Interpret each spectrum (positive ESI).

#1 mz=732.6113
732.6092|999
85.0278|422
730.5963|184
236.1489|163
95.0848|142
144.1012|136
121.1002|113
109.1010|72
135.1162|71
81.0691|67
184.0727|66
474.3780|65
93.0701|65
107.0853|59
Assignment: Low-mass fragments fit 135.1162 C10H15+, 121.1002 C9H13+, 109.1010 C8H13+, 95.0848 C7H11+, 85.0278 C4H5O2+. Formula candidates: C45H82NO6+ (score 0.83, explains 100%). Retention time: 1339 s.

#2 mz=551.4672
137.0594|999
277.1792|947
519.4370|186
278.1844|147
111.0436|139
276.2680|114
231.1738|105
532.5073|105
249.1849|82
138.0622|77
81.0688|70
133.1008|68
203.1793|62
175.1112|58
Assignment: Formula candidates: C34H63O5+ (score 0.71, explains 68%). Under C34H63O5+: fragment formulas: 277.1792 C17H25O3+, 249.1849 C16H25O2+, 231.1738 C16H23O+, 137.0594 C8H9O2+, 111.0436 C6H7O2+, 81.0688 C6H9+. Retention time: 1321 s.

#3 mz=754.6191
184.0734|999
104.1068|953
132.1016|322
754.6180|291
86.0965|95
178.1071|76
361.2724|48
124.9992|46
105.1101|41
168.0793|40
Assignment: Formula candidates: C44H84NO8+ (score 0.76, explains 80%). Top candidate: [M+H]+ of C44H83NO8. Under C44H84NO8+: peaks explained: 361.2724 C23H37O3+, 178.1071 C7H16NO4+, 132.1016 C6H14NO2+, 104.1068 C5H14NO+, 86.0965 C5H12N+. Retention time: 1424 s.

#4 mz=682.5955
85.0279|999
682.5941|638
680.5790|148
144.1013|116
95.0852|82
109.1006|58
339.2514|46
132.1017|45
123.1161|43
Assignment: Low-mass fragments fit 109.1006 C8H13+, 95.0852 C7H11+, 85.0279 C4H5O2+. Formula candidates: C41H80NO6+ (score 0.82, explains 96%). Retention time: 1346 s.

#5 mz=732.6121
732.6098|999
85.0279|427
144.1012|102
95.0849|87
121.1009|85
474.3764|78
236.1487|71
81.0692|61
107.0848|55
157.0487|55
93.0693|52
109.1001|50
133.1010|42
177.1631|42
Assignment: Formula candidates: C45H82NO6+ (score 0.86, explains 85%). Under C45H82NO6+: fragments: 474.3764 C26H52NO6+, 236.1487 C10H22NO5+, 121.1009 C9H13+, 95.0849 C7H11+, 85.0279 C4H5O2+, 81.0692 C6H9+. Retention time: 1380 s.

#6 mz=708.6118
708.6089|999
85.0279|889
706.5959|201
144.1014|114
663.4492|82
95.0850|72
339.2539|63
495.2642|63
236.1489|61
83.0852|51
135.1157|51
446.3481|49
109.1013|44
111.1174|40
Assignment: Low-mass fragments fit 95.0850 C7H11+, 85.0279 C4H5O2+, 83.0852 C6H11+. Formula candidates: C43H82NO6+ (score 0.77, explains 76%). Retention time: 1360 s.

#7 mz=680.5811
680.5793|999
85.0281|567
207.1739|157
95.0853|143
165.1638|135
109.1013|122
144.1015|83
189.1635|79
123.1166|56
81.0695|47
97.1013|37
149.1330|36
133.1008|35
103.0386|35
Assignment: Formula candidates: C41H78NO6+ (score 0.83, explains 93%). Under C41H78NO6+: main product ions: 207.1739 C14H23O+, 165.1638 C12H21+, 95.0853 C7H11+, 85.0281 C4H5O2+. Retention time: 1333 s.

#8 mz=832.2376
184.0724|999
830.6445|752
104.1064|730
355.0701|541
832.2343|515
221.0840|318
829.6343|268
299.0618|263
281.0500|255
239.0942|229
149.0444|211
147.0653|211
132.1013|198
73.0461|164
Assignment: Low-mass fragments fit 104.1064 C5H14NO+. Retention time: 1404 s.

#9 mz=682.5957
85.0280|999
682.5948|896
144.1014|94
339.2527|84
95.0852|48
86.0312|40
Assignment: Formula candidates: C41H80NO6+ (score 0.87, explains 92%). Under C41H80NO6+: fragments: 339.2527 C20H35O4+, 95.0852 C7H11+, 85.0280 C4H5O2+. Retention time: 1382 s.

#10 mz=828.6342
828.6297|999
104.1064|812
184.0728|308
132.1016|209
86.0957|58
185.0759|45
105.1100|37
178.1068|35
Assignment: Low-mass fragments fit 104.1064 C5H14NO+, 86.0957 C5H12N+. Retention time: 1396 s.

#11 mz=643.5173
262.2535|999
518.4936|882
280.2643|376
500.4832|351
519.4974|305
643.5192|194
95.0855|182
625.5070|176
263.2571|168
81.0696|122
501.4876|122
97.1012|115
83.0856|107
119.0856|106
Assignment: Precursor loses H2O to 625.5070. Fragments: 518.4936 C34H64NO2+, 500.4832 C34H62NO+, 280.2643 C18H34NO+, 262.2535 C18H32N+. Ion formula probably C36H72N2O5P+. Retention time: 1430 s.
Ranked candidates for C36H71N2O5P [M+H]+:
0.33 CCCCCCCCCC=CCCC=CC(O)C(COP(=O)(O)CCN)NC(=O)CCCCCCCCCCCCCCC
0.67 other

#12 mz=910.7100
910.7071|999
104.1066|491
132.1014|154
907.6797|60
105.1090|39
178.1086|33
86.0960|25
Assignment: Ion formula probably C56H96NO8+. Retention time: 1373 s.

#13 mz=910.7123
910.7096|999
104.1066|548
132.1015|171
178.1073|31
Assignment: Assigned ions: 178.1073 C7H16NO4+, 132.1015 C6H14NO2+, 104.1066 C5H14NO+. Ion formula probably C56H96NO8+. Retention time: 1334 s.

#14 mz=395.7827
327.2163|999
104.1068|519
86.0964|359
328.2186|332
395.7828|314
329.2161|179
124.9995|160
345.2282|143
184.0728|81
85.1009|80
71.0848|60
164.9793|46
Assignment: Low-mass fragments fit 104.1068 C5H14NO+, 86.0964 C5H12N+, 85.1009 C6H13+, 71.0848 C5H11+. Retention time: 1449 s.

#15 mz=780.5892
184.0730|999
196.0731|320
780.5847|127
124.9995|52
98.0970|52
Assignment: Assigned ions: 196.0731 C6H15NO4P+, 124.9995 C2H6O4P+, 98.0970 C6H12N+. Ion C45H83NO7P+, likely [M+H]+ of C45H82NO7P; structure open. Retention time: 1427 s.

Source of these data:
Species: Orbicella faveolata
Mass spectrometer: impact II
Preparation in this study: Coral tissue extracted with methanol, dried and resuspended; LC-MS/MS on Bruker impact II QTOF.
Time: Winter
Material: coral tissue extract
Study: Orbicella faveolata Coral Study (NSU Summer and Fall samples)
